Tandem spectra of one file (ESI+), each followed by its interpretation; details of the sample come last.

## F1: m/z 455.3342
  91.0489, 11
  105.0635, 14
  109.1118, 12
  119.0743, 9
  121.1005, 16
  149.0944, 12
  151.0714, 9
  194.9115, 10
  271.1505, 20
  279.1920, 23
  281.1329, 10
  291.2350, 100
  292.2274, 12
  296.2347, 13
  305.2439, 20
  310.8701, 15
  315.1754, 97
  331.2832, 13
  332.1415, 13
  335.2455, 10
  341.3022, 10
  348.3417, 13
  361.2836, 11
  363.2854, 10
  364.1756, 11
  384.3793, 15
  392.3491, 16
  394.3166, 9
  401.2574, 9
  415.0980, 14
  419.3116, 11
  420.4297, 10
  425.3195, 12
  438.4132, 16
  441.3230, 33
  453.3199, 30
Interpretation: Tentative composition C26H47O6+. This ion alone may not settle the call. RT 27.1 min.

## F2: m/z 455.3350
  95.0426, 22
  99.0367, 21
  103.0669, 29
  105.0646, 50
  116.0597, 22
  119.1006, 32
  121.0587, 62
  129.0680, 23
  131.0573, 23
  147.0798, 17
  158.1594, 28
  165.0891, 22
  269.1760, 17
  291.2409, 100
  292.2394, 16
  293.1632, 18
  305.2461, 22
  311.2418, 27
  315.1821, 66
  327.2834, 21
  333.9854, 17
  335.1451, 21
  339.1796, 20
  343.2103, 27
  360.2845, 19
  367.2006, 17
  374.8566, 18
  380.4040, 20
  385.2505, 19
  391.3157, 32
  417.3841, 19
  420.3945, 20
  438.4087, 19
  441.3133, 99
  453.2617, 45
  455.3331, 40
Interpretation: Tentative composition C26H47O6+. This ion alone may not settle the call. Some main peaks are unassigned, so the spectrum may be mixed. RT 27.1 min.

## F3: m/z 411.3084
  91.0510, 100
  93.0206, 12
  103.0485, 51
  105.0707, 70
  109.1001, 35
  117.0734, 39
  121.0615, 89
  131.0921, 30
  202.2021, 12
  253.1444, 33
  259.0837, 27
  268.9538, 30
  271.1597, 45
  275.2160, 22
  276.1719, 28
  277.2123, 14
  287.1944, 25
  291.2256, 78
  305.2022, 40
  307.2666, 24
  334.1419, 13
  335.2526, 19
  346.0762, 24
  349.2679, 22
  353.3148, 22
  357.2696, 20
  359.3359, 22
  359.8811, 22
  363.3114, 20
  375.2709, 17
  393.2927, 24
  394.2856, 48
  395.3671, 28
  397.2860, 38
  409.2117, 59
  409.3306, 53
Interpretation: Tentative composition C24H43O5+. This ion alone may not settle the call. Some main peaks are unassigned, so the spectrum may be mixed. RT 27.2 min.

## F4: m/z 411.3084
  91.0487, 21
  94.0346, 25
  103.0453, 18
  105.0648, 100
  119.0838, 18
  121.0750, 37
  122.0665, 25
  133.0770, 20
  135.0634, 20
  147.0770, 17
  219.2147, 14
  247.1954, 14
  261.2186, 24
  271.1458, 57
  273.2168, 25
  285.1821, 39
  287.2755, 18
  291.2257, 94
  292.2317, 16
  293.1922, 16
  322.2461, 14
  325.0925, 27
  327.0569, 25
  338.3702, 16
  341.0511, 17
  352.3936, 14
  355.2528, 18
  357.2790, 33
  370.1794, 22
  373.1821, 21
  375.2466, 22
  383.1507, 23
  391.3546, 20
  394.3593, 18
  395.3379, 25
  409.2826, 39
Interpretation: Tentative composition C24H43O5+. This ion alone may not settle the call. Some main peaks are unassigned, so the spectrum may be mixed. RT 27.2 min.

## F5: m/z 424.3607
  133.0849, 17
  301.2755, 7
  319.2788, 5
  363.3052, 8 C20H43O5+ (C2H7NO lost)
  365.1967, 9
  407.3333, 100 C22H47O6+ (NH3 lost)
  408.3381, 14
  409.3435, 4
Interpretation: Tentatively Laureth-5, CCCCCCCCCCCCOCCOCCOCCOCCOCCO or a related isomer (C22H46O6, [M+NH4]+). Estimated probability 0.65. RT 27.4 min.
Structure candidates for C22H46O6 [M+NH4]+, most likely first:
- Laureth-5, CCCCCCCCCCCCOCCOCCOCCOCCOCCO, p=0.65
- CC(C)CCCCCCCCCOCCOCCOCCOCCOCCO, p=0.04
- CCCCCC(C)CCCCCOCCOCCOCCOCCOCCO, p=0.03
- CCCCCCC(C)CCCCOCCOCCOCCOCCOCCO, p=0.03
- something else, p=0.25

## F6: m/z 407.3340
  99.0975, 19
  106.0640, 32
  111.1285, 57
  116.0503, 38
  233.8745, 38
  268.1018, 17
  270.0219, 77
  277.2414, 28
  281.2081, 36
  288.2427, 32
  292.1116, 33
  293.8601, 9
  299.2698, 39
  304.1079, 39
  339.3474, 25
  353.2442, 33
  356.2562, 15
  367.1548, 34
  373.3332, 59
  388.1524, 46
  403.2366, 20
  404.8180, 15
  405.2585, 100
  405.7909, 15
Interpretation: Tentative composition C22H47O6+. This ion alone may not settle the call. Some main peaks are unassigned, so the spectrum may be mixed. RT 27.4 min.

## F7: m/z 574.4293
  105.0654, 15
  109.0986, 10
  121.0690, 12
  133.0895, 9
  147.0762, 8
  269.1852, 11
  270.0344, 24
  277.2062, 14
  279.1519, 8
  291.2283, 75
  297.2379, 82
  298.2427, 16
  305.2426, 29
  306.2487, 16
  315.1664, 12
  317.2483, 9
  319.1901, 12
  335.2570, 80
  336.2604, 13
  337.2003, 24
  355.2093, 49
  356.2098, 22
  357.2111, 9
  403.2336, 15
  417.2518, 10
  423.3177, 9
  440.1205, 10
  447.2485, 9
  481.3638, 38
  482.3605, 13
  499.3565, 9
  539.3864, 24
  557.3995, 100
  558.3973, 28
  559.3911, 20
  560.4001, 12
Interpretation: Mass differences fit NH3 to 557.3995, H2O + NH3 to 539.3864. RT 27.6 min.

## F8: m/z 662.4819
  91.0501, 2
  105.0678, 3 C8H9+
  107.0780, 4
  119.0731, 2
  121.0642, 9 C8H9O+
  131.0722, 4
  133.0893, 2
  135.1025, 2 C6H15O3+
  273.2220, 4 C19H29O+
  277.2107, 2
  279.1597, 3 C16H23O4+
  291.2318, 17 C19H31O2+
  292.2288, 5 C18H30NO2+
  297.1625, 2 C23H21+
  299.1838, 5 C16H27O5+
  317.2456, 6 C21H33O2+
  323.1891, 2
  331.2687, 2
  333.2410, 2 C21H33O3+
  335.2546, 15 C21H35O3+
  336.2593, 4
  443.2614, 9
  444.2668, 3
  511.3607, 5
  529.3698, 3 C29H53O8+ (C6H15NO2 lost)
  569.4015, 26 C32H57O8+ (C3H11NO2 lost)
  570.4023, 11
  571.4128, 2 C32H59O8+ (C3H9NO2 lost)
  587.4119, 3 C32H59O9+ (C3H9NO lost)
  627.4445, 3 C35H63O9+ (H2O + NH3 lost)
  645.4551, 37 C35H65O10+ (NH3 lost)
  646.4598, 16
  647.4618, 3
  662.4800, 100 C35H68NO10+ (precursor)
Interpretation: C35H68NO10+; most likely C35H64O10 as [M+NH4]+. No structure assigned. Estimated probability 0.78. RT 27.6 min.

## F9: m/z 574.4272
  91.0446, 20
  109.1028, 8
  119.0819, 11
  121.0638, 16 C8H9O+
  131.0706, 17 C6H11O3+
  133.0978, 10
  269.1730, 30 C15H25O4+
  270.1819, 8 C18H24NO+
  273.2186, 17 C19H29O+
  287.2397, 11
  289.2484, 8 C20H33O+
  291.2290, 74 C19H31O2+
  292.2285, 19 C18H30NO2+
  305.2443, 48 C20H33O2+
  313.2081, 8
  315.1785, 22 C16H27O6+
  317.2373, 18
  331.2655, 22
  335.2509, 92
  336.2639, 21
  337.2008, 22
  355.2058, 70
  356.2099, 22
  373.2213, 8 C19H33O7+
  399.2276, 14
  481.3496, 49 C28H49O6+ (C3H11NO2 lost)
  482.3507, 9
  499.3627, 20 C28H51O7+ (C3H9NO lost)
  500.3863, 8 C28H54NO6+ (C3H6O2 lost)
  529.3770, 12 C29H53O8+ (C2H7N lost)
  539.3788, 13
  557.4017, 100 C31H57O8+ (NH3 lost)
  558.4017, 25 C30H56NO8+ (CH4 lost)
  559.3910, 14
  572.4247, 10
  574.4219, 77 C31H60NO8+ (precursor)
Interpretation: Tentative composition C31H60NO8+. Estimated probability 0.56. RT 27.6 min.

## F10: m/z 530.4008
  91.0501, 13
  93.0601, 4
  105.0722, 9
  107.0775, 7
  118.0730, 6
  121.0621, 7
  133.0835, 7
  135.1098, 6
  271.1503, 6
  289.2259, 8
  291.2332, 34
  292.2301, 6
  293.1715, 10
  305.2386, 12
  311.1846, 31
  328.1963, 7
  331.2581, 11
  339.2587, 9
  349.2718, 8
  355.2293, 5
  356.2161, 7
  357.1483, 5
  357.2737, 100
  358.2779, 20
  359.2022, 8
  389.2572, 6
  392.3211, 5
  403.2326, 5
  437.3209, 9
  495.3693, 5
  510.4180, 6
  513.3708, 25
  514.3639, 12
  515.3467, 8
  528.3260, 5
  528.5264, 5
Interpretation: Mass differences fit NH3 to 513.3708. Tentative formulas, best first: C31H52N3O4+ (score 0.09, explains 85%). RT 27.7 min.

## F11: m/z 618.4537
  91.0475, 5
  107.0755, 5
  119.0826, 5
  121.0634, 9 C8H9O+
  131.0666, 4
  133.0837, 5
  269.1792, 4
  271.1564, 3
  273.2155, 8
  291.2290, 39 C19H31O2+
  292.2313, 8
  305.2559, 4
  313.1976, 9 C17H29O5+
  317.2430, 7 C21H33O2+
  321.2396, 7 C20H33O3+
  323.1868, 4
  331.2631, 5 C22H35O2+
  335.2542, 10 C21H35O3+
  336.2584, 4
  349.2721, 4
  355.2116, 7
  359.2081, 11 C18H31O7+
  379.2784, 4
  399.2341, 22
  400.2318, 3
  467.3320, 7
  485.3444, 13 C27H49O7+ (C6H15NO2 lost)
  486.3459, 4
  525.3770, 25 C30H53O7+ (C3H11NO2 lost)
  526.3806, 12
  543.3841, 5 C30H55O8+ (C3H9NO lost)
  583.4205, 6 C33H59O8+ (H2O + NH3 lost)
  601.4295, 52 C33H61O9+ (NH3 lost)
  602.4286, 21 C32H60NO9+ (CH4 lost)
  603.4266, 4
  618.4482, 100 C33H64NO9+ (precursor)
Interpretation: Tentative composition C33H64NO9+. Estimated probability 0.82. RT 27.7 min.

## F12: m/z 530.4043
  91.0535, 5 C7H7+
  103.0525, 5 C8H7+
  105.0679, 7 C8H9+
  107.0740, 5
  118.0722, 4
  119.0796, 8
  121.0622, 16
  133.0910, 5
  261.2198, 8 C18H29O+
  269.1724, 6 C15H25O4+
  271.1536, 41 C14H23O5+
  272.1583, 5
  273.2200, 4 C19H29O+
  287.2386, 9 C20H31O+
  291.2297, 100 C19H31O2+
  292.2344, 18
  293.1775, 10
  303.2652, 7
  305.2424, 17
  311.1826, 45
  312.1853, 9
  331.2658, 12
  335.2592, 6
  349.2673, 9
  355.2060, 9
  359.2077, 7 C18H31O7+ (C11H25N lost)
  373.2211, 5 C19H33O7+ (C10H23N lost)
  387.2302, 6
  397.2843, 4
  437.3231, 7 C26H45O5+ (C3H11NO2 lost)
  455.3253, 6
  495.3585, 6
  513.3795, 40 C29H53O7+ (NH3 lost)
  514.3875, 13
Interpretation: Tentative composition C29H56NO7+. Estimated probability 0.78. RT 28.1 min.

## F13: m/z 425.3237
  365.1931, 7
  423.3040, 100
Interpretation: Tentative formulas, best first: C25H45O5+ (score 0.20, explains 48%). RT 28.3 min.

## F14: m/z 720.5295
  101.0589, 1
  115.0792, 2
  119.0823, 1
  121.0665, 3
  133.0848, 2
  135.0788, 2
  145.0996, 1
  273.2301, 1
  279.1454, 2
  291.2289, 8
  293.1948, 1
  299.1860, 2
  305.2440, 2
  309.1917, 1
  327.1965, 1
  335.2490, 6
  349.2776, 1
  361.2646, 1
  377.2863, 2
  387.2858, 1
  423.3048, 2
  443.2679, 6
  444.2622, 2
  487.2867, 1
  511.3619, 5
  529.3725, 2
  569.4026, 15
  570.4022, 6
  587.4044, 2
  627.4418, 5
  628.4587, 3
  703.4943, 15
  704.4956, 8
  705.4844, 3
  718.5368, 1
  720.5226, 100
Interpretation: Mass differences fit NH3 to 703.4943. RT 28.4 min.

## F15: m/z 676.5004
  105.0622, 3
  121.0940, 2
  133.0848, 4
  135.0747, 4
  261.2200, 4 C18H29O+
  273.2144, 3
  277.2145, 3 C18H29O2+
  289.2328, 3 C16H33O4+
  291.2313, 17 C19H31O2+
  292.2427, 3
  293.1730, 4 C17H25O4+
  305.2517, 4
  313.1968, 4
  317.2554, 4
  323.1837, 3 C18H27O5+
  330.2059, 8 C20H28NO3+
  331.2610, 7 C22H35O2+
  335.2538, 4 C21H35O3+
  337.2010, 2 C19H29O5+
  349.2570, 3 C18H37O6+
  379.3054, 3 C20H43O6+
  381.2358, 3
  397.3366, 2
  399.2400, 15
  429.2350, 3
  439.3264, 3 C22H47O8+
  485.3344, 3 C23H49O10+ (C13H21N lost)
  525.3726, 32
  526.3702, 12
  543.3768, 2
  583.4202, 10 C33H59O8+ (C3H11NO2 lost)
  584.4320, 2 C29H62NO10+ (C7H8 lost)
  601.4155, 6
  659.4708, 30 C36H67O10+ (NH3 lost)
  660.4724, 14
  676.4927, 100 C36H70NO10+ (precursor)
Interpretation: Tentative composition C36H70NO10+. Estimated probability 0.73. RT 28.4 min.

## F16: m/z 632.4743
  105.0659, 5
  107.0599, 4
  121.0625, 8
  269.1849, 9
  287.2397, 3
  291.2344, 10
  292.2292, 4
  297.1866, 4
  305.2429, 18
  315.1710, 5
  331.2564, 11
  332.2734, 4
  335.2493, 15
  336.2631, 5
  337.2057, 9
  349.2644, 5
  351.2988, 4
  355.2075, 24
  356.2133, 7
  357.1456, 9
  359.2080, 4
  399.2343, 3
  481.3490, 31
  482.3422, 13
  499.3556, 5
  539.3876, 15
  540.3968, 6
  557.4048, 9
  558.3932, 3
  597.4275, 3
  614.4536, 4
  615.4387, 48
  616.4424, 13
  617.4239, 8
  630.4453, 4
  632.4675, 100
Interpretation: Tentative composition C34H66NO9+. RT 28.5 min.

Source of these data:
Organism: Bacillus velezensis
Acquired on: micrOTOF-Q II
Medium: A1 liquid medium
Insecticidal activity class: C
Method: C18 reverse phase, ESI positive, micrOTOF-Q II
Material: bacterial culture extract
Extract: ethyl acetate
Title: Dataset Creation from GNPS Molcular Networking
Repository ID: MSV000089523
